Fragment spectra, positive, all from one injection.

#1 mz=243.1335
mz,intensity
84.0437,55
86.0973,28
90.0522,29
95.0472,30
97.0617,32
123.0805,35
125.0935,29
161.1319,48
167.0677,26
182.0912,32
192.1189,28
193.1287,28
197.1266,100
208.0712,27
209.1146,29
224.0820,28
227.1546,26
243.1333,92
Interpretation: Main product ions: 197.1266 C10H17N2O2+, 123.0805 C8H11O+, 86.0973 C5H12N+, 84.0437 C4H6NO+. Best ion formula, uncertain: C11H19N2O4+. Much of the strong signal is not assigned to this ion. Elutes at 2.5 min.

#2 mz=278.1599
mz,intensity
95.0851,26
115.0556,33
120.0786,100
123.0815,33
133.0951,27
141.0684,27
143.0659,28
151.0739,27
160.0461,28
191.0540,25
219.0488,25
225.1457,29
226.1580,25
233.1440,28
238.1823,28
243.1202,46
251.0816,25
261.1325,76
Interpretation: Best ion formula, uncertain: C12H24NO6+. Elutes at 2.5 min.

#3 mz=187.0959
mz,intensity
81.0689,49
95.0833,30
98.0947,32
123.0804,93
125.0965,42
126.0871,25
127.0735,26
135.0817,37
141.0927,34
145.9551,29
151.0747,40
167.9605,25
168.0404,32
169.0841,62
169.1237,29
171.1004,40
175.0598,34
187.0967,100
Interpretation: Fragment formulas: 151.0747 C9H11O2+, 125.0965 C8H13O+, 123.0804 C8H11O+, 81.0689 C6H9+. The ion is C9H15O4+. Elutes at 2.5 min.

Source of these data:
Organism: Homo sapiens
Acquired on: maXis
Run details: time: week 9; material: skin swab, Face; method: C18 positive ESI, maXis Q-TOF; clinical group: healthy; treatment: personal products resumed
Title: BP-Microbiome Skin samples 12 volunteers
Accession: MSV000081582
